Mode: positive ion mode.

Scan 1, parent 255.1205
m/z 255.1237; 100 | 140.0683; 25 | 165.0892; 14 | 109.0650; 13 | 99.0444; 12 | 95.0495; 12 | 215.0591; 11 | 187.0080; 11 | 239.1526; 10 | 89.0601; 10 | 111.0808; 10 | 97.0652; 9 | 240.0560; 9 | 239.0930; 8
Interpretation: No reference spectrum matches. No confident formula. Low-mass fragments fit 111.0808 C7H11O+, 99.0444 C5H7O2+, 97.0652 C6H9O+, 89.0601 C4H9O2+. Eluted at 44 s.

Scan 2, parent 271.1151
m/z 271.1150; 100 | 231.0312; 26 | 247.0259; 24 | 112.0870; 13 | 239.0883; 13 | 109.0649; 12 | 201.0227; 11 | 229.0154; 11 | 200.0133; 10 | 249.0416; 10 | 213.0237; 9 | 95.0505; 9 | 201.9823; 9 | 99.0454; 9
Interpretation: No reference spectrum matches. No confident formula. Neutral losses: CH4O to 239.0883. Low-mass fragments fit 112.0870 C5H10N3+, 109.0649 C7H9O+. Eluted at 44 s.

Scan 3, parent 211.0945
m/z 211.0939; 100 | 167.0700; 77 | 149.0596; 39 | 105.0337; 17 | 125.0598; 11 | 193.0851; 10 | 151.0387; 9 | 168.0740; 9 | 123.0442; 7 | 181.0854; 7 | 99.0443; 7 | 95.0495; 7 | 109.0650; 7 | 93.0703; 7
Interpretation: Tentative composition C9H16NaO4+. The call may need more than this one scan. Eluted at 43 s.

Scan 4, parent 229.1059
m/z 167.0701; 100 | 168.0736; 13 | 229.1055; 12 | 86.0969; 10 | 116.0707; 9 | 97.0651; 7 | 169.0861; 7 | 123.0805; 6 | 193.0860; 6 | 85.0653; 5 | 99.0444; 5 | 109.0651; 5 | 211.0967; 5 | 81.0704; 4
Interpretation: Ion C11H17O5+, likely [M+H]+ of C11H16O5; structure open. (p = 0.84). Eluted at 50 s.
Peaks:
81.0704 = C6H9+
85.0653 = C5H9O+
97.0651 = C6H9O+
99.0444 = C5H7O2+
109.0651 = C7H9O+
167.0701 = C9H11O3+ loss of C2H6O2
169.0861 = C9H13O3+ loss of C2H4O2
193.0860 = C11H13O3+ loss of 2 H2O
211.0967 = C11H15O4+ loss of H2O
229.1055 = C11H17O5+ (precursor)

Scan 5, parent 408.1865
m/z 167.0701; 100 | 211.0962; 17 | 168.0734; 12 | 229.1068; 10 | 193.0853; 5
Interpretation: [M+NH4]+ of C17H26O10; a weak lead is COc1cc(CC(O)CO)cc(OC)c1OC1OC(CO)C(O)C(O)C1O or something close to it. (p = 0.53). Eluted at 40 s.
Peaks:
167.0701 = C9H11O3+
193.0853 = C11H13O3+
211.0962 = C11H15O4+
229.1068 = C11H17O5+
Chance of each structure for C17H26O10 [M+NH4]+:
0.53 COc1cc(CC(O)CO)cc(OC)c1OC1OC(CO)C(O)C(O)C1O
0.10 Todatriol glucoside, COc1cc(CC(O)COC2OC(CO)C(O)C(O)C2O)cc(O)c1OC
0.06 COc1cc(CC(O)COC2OC(CO)C(O)C(O)C2O)cc(OC)c1O
0.31 other

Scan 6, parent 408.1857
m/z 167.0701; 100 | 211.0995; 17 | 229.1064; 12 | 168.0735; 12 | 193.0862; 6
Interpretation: [M+NH4]+ of C17H26O10; a weak lead is COc1cc(CC(O)CO)cc(OC)c1OC1OC(CO)C(O)C(O)C1O or something close to it. (p = 0.53). Eluted at 46 s.
Peaks:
167.0701 = C9H11O3+
193.0862 = C11H13O3+
211.0995 = C14H13NO+•
229.1064 = C11H17O5+
Chance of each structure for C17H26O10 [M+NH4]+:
0.53 COc1cc(CC(O)CO)cc(OC)c1OC1OC(CO)C(O)C(O)C1O
0.10 Todatriol glucoside, COc1cc(CC(O)COC2OC(CO)C(O)C(O)C2O)cc(O)c1OC
0.06 COc1cc(CC(O)COC2OC(CO)C(O)C(O)C2O)cc(OC)c1O
0.31 other

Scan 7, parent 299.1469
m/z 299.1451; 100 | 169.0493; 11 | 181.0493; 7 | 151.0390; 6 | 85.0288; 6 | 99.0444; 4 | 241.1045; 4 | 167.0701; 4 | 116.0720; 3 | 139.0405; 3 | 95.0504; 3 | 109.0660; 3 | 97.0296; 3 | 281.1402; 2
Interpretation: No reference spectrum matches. No confident formula. Low-mass fragments fit 99.0444 C5H7O2+, 85.0288 C4H5O2+. Eluted at 41 s.

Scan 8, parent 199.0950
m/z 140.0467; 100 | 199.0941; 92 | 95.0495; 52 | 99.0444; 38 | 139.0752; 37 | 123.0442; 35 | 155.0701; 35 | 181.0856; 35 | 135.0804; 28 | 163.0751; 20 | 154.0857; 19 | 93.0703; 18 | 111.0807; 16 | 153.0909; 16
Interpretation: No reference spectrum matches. No confident formula. Neutral losses: H2O to 181.0856, 2 H2O to 163.0751, C2H4O2 to 139.0752. Low-mass fragments fit 123.0442 C7H7O2+, 111.0807 C7H11O+, 99.0444 C5H7O2+, 95.0495 C6H7O+, 93.0703 C7H9+. Eluted at 43 s.

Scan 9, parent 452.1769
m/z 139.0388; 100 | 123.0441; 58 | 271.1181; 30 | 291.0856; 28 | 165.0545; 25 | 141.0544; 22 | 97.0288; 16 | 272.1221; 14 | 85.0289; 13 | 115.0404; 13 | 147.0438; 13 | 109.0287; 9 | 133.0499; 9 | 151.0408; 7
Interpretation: Ion C18H30NO12+, likely [M+NH4]+ of C18H26O12; structure open. (p = 0.83). Eluted at 40 s.
Peaks:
85.0289 = C4H5O2+
97.0288 = C5H5O2+
109.0287 = C6H5O2+
123.0441 = C7H7O2+
133.0499 = C5H9O4+
139.0388 = C7H7O3+
141.0544 = C7H9O3+
147.0438 = C9H7O2+
165.0545 = C9H9O3+
271.1181 = C13H19O6+
291.0856 = C15H15O6+

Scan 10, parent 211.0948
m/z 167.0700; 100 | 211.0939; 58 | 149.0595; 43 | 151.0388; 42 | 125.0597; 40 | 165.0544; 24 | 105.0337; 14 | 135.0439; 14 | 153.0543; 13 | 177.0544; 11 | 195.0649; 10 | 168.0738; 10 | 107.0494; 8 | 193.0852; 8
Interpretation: Tentative composition C9H16NaO4+. The call may need more than this one scan. Eluted at 49 s.

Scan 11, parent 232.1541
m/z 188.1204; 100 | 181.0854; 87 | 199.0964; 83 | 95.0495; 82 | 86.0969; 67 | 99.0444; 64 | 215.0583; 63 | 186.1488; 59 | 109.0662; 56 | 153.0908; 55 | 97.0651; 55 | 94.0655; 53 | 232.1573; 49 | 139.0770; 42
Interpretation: Tentative composition C11H22NO4+. Eluted at 48 s.

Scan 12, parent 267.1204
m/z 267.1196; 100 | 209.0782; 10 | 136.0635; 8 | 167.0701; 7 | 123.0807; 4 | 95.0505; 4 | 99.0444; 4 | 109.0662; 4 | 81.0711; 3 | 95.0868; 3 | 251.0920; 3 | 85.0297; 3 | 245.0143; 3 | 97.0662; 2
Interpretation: Tentative composition C12H20NaO5+. A better scan would help confirm this. Eluted at 46 s.

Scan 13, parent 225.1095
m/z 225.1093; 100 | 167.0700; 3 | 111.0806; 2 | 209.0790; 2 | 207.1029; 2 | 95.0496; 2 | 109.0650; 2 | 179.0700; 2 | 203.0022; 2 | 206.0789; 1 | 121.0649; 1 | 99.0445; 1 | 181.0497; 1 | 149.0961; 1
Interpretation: Ion C10H18NaO4+, likely [M+Na]+ of C10H18O4; structure open. A better scan would help confirm this. (p = 0.74). Eluted at 49 s.
Peaks:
95.0496 = C6H7O+
99.0445 = C5H7O2+
109.0650 = C7H9O+
111.0806 = C7H11O+
121.0649 = C8H9O+
209.0790 = C9H14NaO4+ loss of CH4
225.1093 = C10H18NaO4+ (precursor)

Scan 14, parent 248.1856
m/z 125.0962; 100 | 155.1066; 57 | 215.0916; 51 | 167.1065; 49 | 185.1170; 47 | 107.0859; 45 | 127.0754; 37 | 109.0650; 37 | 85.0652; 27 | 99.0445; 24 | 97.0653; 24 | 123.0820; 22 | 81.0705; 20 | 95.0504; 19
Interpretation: Ion C12H26NO4+, likely [M+NH4]+ of C12H22O4; structure open. (p = 0.79). Eluted at 40 s.
Peaks:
81.0705 = C6H9+
85.0652 = C5H9O+
97.0653 = C6H9O+
99.0445 = C5H7O2+
107.0859 = C8H11+
109.0650 = C7H9O+
127.0754 = C7H11O2+
155.1066 = C9H15O2+ loss of C3H11NO2
167.1065 = C10H15O2+ loss of C2H11NO2
185.1170 = C10H17O3+ loss of C2H9NO

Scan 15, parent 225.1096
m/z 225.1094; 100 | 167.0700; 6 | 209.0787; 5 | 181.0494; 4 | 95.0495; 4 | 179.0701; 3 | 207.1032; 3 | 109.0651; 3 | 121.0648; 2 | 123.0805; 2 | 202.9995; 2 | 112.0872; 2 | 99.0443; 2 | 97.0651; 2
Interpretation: Ion C10H18NaO4+, likely [M+Na]+ of C10H18O4; structure open. Eluted at 43 s.

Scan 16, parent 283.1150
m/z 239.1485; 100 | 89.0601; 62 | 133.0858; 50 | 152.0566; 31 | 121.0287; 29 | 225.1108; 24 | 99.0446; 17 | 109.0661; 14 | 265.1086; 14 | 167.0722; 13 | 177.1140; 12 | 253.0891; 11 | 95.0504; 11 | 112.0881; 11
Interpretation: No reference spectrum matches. No confident formula. Low-mass fragments fit 99.0446 C5H7O2+, 89.0601 C4H9O2+. Eluted at 48 s.

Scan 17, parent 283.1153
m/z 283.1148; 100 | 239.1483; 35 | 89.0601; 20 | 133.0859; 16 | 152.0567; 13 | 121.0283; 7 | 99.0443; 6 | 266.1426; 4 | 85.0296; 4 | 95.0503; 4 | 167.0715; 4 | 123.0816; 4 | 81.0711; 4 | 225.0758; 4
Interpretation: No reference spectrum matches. No confident formula. Low-mass fragments fit 99.0443 C5H7O2+, 89.0601 C4H9O2+. Eluted at 43 s.

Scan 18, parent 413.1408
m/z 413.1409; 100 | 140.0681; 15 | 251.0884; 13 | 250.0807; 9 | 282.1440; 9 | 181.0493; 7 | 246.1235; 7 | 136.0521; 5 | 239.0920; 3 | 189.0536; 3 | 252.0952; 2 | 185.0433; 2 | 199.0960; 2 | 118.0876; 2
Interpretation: Ion C17H26NaO10+, likely [M+Na]+ of C17H26O10; structure open. (p = 0.94). Eluted at 40 s.
Peaks:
136.0521 = C8H8O2+•
181.0493 = C9H9O4+
199.0960 = C10H15O4+
239.0920 = C12H15O5+
246.1235 = C13H19NaO3+•
250.0807 = C11H15NaO5+•
251.0884 = C11H16NaO5+
413.1409 = C17H26NaO10+ (precursor)
Chance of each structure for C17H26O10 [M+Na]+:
0.50 COc1cc(CC(O)CO)cc(OC)c1OC1OC(CO)C(O)C(O)C1O
0.50 other

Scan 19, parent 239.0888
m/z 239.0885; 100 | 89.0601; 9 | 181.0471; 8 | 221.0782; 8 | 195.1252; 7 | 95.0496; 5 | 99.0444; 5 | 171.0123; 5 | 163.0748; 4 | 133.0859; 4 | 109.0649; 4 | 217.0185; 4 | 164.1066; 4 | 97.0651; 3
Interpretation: Ion C10H16NaO5+, likely [M+Na]+ of C10H16O5; structure open. A better scan would help confirm this. (p = 0.81). Eluted at 41 s.
Peaks:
89.0601 = C4H9O2+
95.0496 = C6H7O+
97.0651 = C6H9O+
99.0444 = C5H7O2+
109.0649 = C7H9O+
163.0748 = C10H11O2+ loss of H5NaO3
181.0471 = C7H10NaO4+ loss of C3H6O
221.0782 = C10H14NaO4+ loss of H2O
239.0885 = C10H16NaO5+ (precursor)

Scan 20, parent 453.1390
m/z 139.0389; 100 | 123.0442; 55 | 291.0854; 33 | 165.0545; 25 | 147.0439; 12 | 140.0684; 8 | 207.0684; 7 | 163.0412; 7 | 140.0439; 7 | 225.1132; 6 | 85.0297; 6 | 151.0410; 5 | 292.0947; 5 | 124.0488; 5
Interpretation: [M+H]+ of C21H24O11; a weak lead is Catechin 7-O-glucopyranoside, OCC1OC(Oc2cc(O)c3c(c2)OC(c2ccc(O)c(O)c2)C(O)C3)C(O)C(O)C1O or something close to it. Class: Flavonoids. (p = 0.50). Eluted at 47 s.
Peaks:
123.0442 = C7H7O2+
139.0389 = C7H7O3+
147.0439 = C9H7O2+
165.0545 = C9H9O3+
225.1132 = C12H17O4+
291.0854 = C15H15O6+
Chance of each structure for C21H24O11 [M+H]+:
0.50 Catechin 7-O-glucopyranoside, OCC1OC(Oc2cc(O)c3c(c2)OC(c2ccc(O)c(O)c2)C(O)C3)C(O)C(O)C1O
0.17 Catechin-5-O-glucoside, OCC1OC(Oc2cc(O)cc3c2CC(O)C(c2ccc(O)c(O)c2)O3)C(O)C(O)C1O
0.07 Catechin 4'-O-glucopyranoside, OCC1OC(Oc2ccc(C3Oc4cc(O)cc(O)c4CC3O)cc2O)C(O)C(O)C1O
0.05 Catechin 3'-glucoside, OCC1OC(Oc2cc(C3Oc4cc(O)cc(O)c4CC3O)ccc2O)C(O)C(O)C1O
0.21 other

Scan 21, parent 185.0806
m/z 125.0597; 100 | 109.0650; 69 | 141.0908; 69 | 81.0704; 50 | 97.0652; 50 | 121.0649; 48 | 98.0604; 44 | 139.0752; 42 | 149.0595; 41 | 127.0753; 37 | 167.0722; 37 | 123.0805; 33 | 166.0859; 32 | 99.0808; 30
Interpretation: Ion C9H13O4+, likely [M+H]+ of C9H12O4; structure open. (p = 0.80). Eluted at 45 s.
Peaks:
81.0704 = C6H9+
97.0652 = C6H9O+ loss of C3H4O3
99.0808 = C6H11O+ loss of C3H2O3
109.0650 = C7H9O+ loss of C2H4O3
121.0649 = C8H9O+ loss of CH2O2 + H2O
125.0597 = C7H9O2+ loss of C2H4O2
127.0753 = C7H11O2+ loss of C2H2O2
139.0752 = C8H11O2+ loss of CH2O2
141.0908 = C8H13O2+ loss of CO2
149.0595 = C9H9O2+ loss of 2 H2O

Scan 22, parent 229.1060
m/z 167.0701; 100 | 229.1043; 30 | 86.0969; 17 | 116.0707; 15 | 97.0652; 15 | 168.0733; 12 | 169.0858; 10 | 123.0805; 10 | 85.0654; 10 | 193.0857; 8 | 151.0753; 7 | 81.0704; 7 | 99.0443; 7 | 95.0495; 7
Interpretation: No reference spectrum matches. No confident formula. Neutral losses: C5H8O4 to 97.0652. Low-mass fragments fit 99.0443 C5H7O2+, 97.0652 C6H9O+, 95.0495 C6H7O+, 86.0969 C5H12N+, 85.0654 C5H9O+, 81.0704 C6H9+. Eluted at 44 s.

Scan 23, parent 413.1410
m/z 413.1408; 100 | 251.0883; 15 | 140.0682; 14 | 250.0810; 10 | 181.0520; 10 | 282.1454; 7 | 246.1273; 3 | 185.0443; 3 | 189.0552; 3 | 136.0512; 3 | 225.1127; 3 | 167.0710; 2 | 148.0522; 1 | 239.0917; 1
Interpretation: [M+Na]+ of C17H26O10; a weak lead is COc1cc(CC(O)CO)cc(OC)c1OC1OC(CO)C(O)C(O)C1O or something close to it. (p = 0.50). Eluted at 46 s.
Peaks:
136.0512 = C8H8O2+•
148.0522 = C9H8O2+•
167.0710 = C9H11O3+
185.0443 = C8H9O5+
189.0552 = C11H9O3+
225.1127 = C12H17O4+
239.0917 = C12H15O5+
250.0810 = C11H15NaO5+•
251.0883 = C11H16NaO5+
282.1454 = C15H22O5+•
413.1408 = C17H26NaO10+ (precursor)
Chance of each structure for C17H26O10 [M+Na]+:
0.50 COc1cc(CC(O)CO)cc(OC)c1OC1OC(CO)C(O)C(O)C1O
0.50 other

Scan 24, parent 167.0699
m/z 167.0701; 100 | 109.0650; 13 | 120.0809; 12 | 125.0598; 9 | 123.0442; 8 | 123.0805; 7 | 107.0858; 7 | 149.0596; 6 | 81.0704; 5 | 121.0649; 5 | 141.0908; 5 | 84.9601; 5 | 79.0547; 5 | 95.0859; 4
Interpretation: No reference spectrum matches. No confident formula. Neutral losses: H2O to 149.0596, C2H2O to 125.0598, CH2O2 to 121.0649, C3H2O3 to 81.0704. Low-mass fragments fit 125.0598 C7H9O2+, 123.0442 C7H7O2+, 121.0649 C8H9O+, 109.0650 C7H9O+, 107.0858 C8H11+, 95.0859 C7H11+, 81.0704 C6H9+, 79.0547 C6H7+. Eluted at 45 s.

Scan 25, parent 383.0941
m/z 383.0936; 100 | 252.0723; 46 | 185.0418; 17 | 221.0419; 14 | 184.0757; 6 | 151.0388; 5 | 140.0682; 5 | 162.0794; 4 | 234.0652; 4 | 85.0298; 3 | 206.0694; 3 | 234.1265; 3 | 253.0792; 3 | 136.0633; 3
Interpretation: Tentative composition C15H20NaO10+. Eluted at 42 s.

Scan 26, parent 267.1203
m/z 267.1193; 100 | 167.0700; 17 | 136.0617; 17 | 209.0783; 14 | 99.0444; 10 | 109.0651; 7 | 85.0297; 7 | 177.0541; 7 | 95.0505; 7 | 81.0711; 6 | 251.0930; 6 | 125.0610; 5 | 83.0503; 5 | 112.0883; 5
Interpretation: Tentative composition C12H20NaO5+. A better scan would help confirm this. Eluted at 41 s.

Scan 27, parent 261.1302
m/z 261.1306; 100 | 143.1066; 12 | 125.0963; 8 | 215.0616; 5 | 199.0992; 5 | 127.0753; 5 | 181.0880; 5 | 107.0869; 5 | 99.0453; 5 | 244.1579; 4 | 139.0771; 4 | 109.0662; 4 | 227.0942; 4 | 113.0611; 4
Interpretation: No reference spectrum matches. No confident formula. Eluted at 49 s.

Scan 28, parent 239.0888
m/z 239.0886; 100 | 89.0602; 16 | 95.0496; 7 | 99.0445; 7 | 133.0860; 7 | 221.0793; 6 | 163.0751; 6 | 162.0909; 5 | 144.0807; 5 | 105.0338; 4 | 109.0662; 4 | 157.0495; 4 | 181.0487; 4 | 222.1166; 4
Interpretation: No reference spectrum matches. Candidate ion formulas, none certain: C10H16NaO5+ (56% of fragment height). Neutral losses: H2O to 221.0793. Low-mass fragments fit 144.0807 C10H10N+, 99.0445 C5H7O2+, 95.0496 C6H7O+, 89.0602 C4H9O2+. Eluted at 47 s.

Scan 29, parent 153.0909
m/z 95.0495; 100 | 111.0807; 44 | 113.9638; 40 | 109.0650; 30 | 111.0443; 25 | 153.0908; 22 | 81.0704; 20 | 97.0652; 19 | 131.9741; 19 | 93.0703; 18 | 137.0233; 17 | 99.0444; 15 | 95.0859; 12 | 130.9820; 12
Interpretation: Ion C9H13O2+, likely [M+H]+ of C9H12O2; structure open. (p = 0.70). Eluted at 43 s.
Peaks:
81.0704 = C6H9+ loss of C3H4O2
93.0703 = C7H9+ loss of C2H4O2
95.0495 = C6H7O+ loss of C3H6O
95.0859 = C7H11+ loss of C2H2O2
97.0652 = C6H9O+ loss of C3H4O
99.0444 = C5H7O2+ loss of C4H6
109.0650 = C7H9O+ loss of C2H4O
111.0443 = C6H7O2+ loss of C3H6
111.0807 = C7H11O+ loss of C2H2O

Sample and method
Source given for the study: drinking fountain
Instrument: Q Exactive
Preparation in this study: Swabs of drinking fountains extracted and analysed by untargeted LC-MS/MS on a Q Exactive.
Material: drinking fountain swab
Setting: public drinking fountain
Dataset: Wide MS Course Human Habitat Group 5
Repository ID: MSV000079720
